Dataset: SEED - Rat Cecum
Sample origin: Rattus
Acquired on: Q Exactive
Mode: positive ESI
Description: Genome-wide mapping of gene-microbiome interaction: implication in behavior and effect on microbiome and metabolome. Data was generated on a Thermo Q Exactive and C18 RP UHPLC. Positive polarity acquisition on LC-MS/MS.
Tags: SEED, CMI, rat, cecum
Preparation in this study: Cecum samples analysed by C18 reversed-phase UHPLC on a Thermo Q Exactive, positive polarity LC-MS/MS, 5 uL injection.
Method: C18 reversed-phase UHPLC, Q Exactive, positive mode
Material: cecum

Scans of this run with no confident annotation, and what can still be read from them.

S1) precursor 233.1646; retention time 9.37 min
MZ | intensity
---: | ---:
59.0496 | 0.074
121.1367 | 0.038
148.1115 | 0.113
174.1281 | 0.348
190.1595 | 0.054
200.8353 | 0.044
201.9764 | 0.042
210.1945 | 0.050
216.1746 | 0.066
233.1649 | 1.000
C14H21N2O+; most likely C14H20N2O as [M+H]+. No structure assigned.
Assigned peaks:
  233.1649 C14H21N2O+ (precursor)
  190.1595 C13H20N+ loss of HNCO
  174.1281 C12H16N+ loss of C2H5NO
  148.1115 C10H14N+ loss of C4H7NO
  59.0496 C3H7O+

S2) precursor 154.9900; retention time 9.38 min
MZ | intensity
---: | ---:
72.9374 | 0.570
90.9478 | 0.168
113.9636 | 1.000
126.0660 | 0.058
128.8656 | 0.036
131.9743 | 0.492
Reads as inorganic or metal-containing ion.

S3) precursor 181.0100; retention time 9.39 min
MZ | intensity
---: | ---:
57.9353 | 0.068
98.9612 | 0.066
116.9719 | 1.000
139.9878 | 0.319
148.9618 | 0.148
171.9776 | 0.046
Reads as inorganic or metal-containing ion.

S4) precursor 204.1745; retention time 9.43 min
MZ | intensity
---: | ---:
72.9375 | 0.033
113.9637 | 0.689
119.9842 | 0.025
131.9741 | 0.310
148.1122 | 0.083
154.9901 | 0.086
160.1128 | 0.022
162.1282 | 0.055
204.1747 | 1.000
Best ion formula, uncertain: C14H22N+. This scan alone may not settle the call.

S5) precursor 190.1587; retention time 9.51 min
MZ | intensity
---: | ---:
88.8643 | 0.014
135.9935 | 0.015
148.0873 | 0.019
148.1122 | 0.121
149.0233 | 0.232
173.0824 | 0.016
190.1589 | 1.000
Composition C13H20N+; not identified further.

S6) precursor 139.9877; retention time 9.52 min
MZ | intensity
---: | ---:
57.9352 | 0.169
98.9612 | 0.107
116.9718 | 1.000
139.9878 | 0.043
Reads as inorganic or metal-containing ion.

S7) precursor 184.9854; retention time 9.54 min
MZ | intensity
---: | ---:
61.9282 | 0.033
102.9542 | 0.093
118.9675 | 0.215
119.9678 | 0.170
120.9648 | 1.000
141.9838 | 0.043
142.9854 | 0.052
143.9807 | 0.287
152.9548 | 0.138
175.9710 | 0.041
Reads as inorganic or metal-containing ion.

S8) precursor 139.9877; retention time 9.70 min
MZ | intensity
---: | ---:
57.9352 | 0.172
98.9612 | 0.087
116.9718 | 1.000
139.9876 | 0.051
Reads as inorganic or metal-containing ion.
